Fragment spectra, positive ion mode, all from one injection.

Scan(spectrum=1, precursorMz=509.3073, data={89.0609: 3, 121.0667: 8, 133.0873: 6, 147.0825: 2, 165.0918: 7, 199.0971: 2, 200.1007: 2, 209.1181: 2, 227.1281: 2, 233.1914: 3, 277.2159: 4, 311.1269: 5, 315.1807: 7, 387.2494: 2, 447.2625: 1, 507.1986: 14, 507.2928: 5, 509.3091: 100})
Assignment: Ion C26H46NaO8+, likely [M+Na]+ of C26H46O8; structure open. Another ion of the same compound would help confirm this. Confidence 0.86. Elutes at 365 s.
Annotated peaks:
- 509.3091 precursor
- 233.1914 C16H25O+
- 165.0918 C10H13O2+
- 147.0825 C10H11O+
- 121.0667 C8H9O+
- 89.0609 C4H9O2+

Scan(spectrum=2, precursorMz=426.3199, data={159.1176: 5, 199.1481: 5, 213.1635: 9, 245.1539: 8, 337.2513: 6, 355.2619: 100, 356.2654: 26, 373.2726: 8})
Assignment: Tentative composition C24H44NO5+. This scan alone may not settle the call. Elutes at 312 s.

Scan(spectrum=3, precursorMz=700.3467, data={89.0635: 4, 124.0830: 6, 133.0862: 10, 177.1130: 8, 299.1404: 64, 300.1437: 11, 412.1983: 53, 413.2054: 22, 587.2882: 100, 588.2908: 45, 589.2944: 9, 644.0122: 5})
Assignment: No confident formula. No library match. Elutes at 324 s.

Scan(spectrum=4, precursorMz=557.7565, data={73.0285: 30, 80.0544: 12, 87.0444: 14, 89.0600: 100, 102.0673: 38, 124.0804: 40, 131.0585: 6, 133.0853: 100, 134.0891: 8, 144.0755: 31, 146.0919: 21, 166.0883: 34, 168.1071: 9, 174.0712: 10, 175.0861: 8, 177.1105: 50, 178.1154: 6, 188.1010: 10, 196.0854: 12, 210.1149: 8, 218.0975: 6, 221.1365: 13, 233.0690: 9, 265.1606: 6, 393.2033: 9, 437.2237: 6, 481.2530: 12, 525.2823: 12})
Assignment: By mass alone: 89.0600 C4H9O2+, 87.0444 C4H7O2+, 73.0285 C3H5O2+. Possible markers: 89.0600 (polyethylene glycol unit). No confident formula. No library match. Elutes at 304 s.

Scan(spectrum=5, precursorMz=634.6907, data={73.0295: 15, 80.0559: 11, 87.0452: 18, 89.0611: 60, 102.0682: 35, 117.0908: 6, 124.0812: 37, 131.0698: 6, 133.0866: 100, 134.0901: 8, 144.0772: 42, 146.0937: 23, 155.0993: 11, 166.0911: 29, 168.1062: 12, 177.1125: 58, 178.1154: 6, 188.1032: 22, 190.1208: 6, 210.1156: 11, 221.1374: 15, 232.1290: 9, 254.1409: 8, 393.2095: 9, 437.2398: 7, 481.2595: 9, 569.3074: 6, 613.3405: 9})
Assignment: By mass alone: 89.0611 C4H9O2+, 87.0452 C4H7O2+, 73.0295 C3H5O2+. Possible markers: 89.0611 (polyethylene glycol unit). No confident formula. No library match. Elutes at 303 s.

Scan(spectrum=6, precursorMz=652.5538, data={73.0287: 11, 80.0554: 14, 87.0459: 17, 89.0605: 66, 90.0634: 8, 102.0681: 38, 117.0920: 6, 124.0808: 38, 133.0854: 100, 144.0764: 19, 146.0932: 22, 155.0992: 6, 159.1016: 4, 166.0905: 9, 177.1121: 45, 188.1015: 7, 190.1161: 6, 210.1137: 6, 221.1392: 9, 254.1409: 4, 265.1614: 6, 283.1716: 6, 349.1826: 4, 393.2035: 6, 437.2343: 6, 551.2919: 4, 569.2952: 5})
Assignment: By mass alone: 89.0605 C4H9O2+, 87.0459 C4H7O2+, 73.0287 C3H5O2+. Possible markers: 89.0605 (polyethylene glycol unit). No confident formula. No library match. Elutes at 306 s.

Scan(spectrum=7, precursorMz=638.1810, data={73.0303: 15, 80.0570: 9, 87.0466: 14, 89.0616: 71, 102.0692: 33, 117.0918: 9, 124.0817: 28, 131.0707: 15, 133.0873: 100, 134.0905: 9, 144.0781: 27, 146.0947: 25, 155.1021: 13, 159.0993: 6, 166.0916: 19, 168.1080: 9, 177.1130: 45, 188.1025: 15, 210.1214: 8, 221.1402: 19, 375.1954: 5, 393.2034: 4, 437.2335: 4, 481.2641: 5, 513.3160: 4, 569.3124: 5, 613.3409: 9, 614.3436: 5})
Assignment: By mass alone: 89.0616 C4H9O2+, 73.0303 C3H5O2+. Possible markers: 89.0616 (polyethylene glycol unit). No confident formula. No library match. Elutes at 297 s.

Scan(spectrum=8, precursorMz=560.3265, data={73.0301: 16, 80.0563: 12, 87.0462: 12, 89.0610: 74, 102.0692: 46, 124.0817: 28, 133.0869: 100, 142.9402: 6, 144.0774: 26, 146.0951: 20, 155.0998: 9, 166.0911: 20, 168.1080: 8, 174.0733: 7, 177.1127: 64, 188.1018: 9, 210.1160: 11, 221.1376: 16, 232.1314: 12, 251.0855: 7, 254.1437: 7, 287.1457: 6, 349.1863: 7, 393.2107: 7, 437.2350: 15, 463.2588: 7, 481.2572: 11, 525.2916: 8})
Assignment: By mass alone: 89.0610 C4H9O2+, 73.0301 C3H5O2+. Possible markers: 89.0610 (polyethylene glycol unit). No confident formula. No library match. Elutes at 299 s.

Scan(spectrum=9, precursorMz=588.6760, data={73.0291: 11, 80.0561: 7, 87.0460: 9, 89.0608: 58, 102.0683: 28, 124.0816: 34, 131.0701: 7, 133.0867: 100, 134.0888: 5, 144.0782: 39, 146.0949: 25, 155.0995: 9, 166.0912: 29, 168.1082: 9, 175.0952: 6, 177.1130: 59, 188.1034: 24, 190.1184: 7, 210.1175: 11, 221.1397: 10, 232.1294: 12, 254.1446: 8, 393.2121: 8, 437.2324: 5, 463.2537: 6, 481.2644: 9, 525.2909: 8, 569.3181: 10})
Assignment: By mass alone: 89.0608 C4H9O2+, 87.0460 C4H7O2+, 73.0291 C3H5O2+. Possible markers: 89.0608 (polyethylene glycol unit). No confident formula. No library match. Elutes at 300 s.

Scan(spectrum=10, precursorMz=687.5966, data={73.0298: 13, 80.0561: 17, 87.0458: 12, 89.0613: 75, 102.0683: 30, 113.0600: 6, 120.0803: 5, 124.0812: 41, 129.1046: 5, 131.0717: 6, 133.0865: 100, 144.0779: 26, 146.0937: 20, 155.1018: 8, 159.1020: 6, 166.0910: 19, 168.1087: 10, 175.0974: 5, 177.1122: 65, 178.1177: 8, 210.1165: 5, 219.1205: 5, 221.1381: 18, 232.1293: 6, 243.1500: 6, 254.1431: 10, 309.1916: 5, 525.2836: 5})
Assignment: By mass alone: 89.0613 C4H9O2+, 87.0458 C4H7O2+, 73.0298 C3H5O2+. Possible markers: 89.0613 (polyethylene glycol unit). No confident formula. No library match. Elutes at 300 s.

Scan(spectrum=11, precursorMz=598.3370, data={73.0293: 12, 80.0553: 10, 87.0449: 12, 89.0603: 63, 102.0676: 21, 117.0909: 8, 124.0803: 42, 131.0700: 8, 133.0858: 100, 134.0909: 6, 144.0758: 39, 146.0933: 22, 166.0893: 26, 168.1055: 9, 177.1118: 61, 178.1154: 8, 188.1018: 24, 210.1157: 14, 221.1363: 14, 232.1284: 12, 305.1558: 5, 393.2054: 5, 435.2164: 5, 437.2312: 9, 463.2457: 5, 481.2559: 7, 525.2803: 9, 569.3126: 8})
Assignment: By mass alone: 89.0603 C4H9O2+, 87.0449 C4H7O2+, 73.0293 C3H5O2+. Possible markers: 89.0603 (polyethylene glycol unit). No confident formula. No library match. Elutes at 307 s.

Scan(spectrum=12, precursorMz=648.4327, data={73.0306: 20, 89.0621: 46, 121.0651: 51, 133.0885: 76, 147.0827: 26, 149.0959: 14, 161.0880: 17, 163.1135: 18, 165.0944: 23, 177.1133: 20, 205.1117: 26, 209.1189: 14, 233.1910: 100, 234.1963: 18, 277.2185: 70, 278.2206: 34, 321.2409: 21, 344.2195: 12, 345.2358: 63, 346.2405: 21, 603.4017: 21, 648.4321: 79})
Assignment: Tentative composition C33H62NO11+. This spectrum alone may not be enough to confirm it. Confidence 0.73. Elutes at 424 s.
Annotated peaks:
- 648.4321 precursor
- 277.2185 C18H29O2+
- 233.1910 C16H25O+
- 209.1189 C12H17O3+
- 177.1133 C8H17O4+
- 163.1135 C11H15O+
- 149.0959 C10H13O+
- 147.0827 C10H11O+
- 121.0651 C8H9O+

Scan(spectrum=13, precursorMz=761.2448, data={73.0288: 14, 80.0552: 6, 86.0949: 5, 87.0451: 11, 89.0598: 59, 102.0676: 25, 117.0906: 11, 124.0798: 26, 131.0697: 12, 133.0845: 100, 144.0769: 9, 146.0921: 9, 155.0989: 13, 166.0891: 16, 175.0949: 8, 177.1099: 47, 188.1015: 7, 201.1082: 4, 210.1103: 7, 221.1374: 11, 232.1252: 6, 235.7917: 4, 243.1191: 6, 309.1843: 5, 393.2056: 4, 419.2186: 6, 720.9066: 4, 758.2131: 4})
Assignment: By mass alone: 146.0921 C5H12N3O2+, 144.0769 C5H10N3O2+, 89.0598 C4H9O2+, 87.0451 C4H7O2+, 73.0288 C3H5O2+. Possible markers: 89.0598 (polyethylene glycol unit). No confident formula. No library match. Elutes at 304 s.

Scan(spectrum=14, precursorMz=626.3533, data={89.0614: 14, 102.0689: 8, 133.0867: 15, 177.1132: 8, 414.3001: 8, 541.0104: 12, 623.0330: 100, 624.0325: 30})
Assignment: Tentative composition C32H52NO11+. This scan alone may not settle the call. Some main peaks are unassigned, so the spectrum may be mixed. Elutes at 297 s.

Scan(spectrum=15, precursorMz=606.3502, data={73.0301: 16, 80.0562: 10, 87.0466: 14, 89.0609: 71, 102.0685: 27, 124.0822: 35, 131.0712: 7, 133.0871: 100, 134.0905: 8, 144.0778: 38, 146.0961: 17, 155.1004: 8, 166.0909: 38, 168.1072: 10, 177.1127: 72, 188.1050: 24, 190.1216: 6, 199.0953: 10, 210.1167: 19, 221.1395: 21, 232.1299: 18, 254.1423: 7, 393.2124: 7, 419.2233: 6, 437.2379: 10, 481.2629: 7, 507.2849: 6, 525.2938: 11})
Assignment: Tentative composition C29H52NO12+. Confidence 0.80. Elutes at 301 s.
Annotated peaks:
- 525.2938 C24H45O12+ (C5H7N lost)
- 507.2849 C24H43O11+ (C5H9NO lost)
- 437.2379 C20H37O10+
- 393.2124 C18H33O9+
- 254.1423 C13H20NO4+
- 221.1395 C10H21O5+
- 177.1127 C8H17O4+
- 131.0712 C6H11O3+
- 89.0609 C4H9O2+
- 73.0301 C3H5O2+

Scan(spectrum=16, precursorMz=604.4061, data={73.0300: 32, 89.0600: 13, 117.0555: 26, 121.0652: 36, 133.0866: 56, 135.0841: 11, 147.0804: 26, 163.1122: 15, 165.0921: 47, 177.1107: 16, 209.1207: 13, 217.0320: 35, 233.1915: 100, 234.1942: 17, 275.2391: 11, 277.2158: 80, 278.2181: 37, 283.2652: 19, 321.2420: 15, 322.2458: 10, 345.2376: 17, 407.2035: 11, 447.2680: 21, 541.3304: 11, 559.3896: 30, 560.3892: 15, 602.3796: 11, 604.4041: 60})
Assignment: Mass differences fit CH3NO to 559.3896. By mass alone: 117.0555 C5H9O3+, 89.0600 C4H9O2+, 73.0300 C3H5O2+. No confident formula. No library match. Elutes at 426 s.

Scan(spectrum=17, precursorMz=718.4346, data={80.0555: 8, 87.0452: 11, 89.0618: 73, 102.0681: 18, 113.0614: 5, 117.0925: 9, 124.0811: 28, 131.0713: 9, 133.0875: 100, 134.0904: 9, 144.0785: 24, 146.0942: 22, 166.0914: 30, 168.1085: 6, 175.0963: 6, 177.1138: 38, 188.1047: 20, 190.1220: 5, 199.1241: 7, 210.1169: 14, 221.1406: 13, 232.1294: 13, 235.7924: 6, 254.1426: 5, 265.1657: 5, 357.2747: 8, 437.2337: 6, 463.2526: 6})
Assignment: Tentative composition C36H64NO13+. Confidence 0.53. Elutes at 301 s.
Annotated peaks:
- 265.1657 C12H25O6+
- 254.1426 C13H20NO4+
- 221.1406 C10H21O5+
- 177.1138 C8H17O4+
- 131.0713 C6H11O3+
- 117.0925 C6H13O2+
- 113.0614 C6H9O2+
- 87.0452 C4H7O2+

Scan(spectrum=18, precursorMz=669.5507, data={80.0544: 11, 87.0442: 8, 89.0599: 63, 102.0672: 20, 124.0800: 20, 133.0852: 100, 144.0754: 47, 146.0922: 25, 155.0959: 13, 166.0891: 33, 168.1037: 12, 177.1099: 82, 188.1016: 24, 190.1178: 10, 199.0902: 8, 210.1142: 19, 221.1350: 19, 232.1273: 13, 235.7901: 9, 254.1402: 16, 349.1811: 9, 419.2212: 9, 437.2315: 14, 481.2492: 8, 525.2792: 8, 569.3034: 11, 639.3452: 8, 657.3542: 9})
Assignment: By mass alone: 146.0922 C5H12N3O2+, 89.0599 C4H9O2+, 87.0442 C4H7O2+. Possible markers: 89.0599 (polyethylene glycol unit). No confident formula. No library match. Elutes at 305 s.

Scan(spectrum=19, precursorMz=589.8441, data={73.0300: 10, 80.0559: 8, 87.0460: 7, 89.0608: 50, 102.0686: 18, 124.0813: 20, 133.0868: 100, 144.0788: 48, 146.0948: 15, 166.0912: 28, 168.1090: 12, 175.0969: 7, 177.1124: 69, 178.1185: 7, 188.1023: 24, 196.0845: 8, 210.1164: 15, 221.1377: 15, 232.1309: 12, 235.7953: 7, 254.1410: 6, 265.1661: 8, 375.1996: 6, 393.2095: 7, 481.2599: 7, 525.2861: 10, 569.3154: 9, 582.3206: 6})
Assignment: By mass alone: 89.0608 C4H9O2+, 87.0460 C4H7O2+, 73.0300 C3H5O2+. Possible markers: 89.0608 (polyethylene glycol unit). No confident formula. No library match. Elutes at 300 s.

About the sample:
Sample origin: Homo sapiens
Instrument: maXis
Preparation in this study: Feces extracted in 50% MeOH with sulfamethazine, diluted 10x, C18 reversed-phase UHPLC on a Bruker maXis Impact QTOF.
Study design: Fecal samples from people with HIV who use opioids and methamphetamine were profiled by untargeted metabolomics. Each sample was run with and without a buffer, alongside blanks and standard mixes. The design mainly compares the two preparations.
Material: feces
Extract: 50% methanol
Treatment: with buffer
Method: C18 RP-UHPLC, Bruker maXis Impact
Clinical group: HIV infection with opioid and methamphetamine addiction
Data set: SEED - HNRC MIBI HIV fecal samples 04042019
Tags: CMI, SEED, HIV, fecal, Human
Accession: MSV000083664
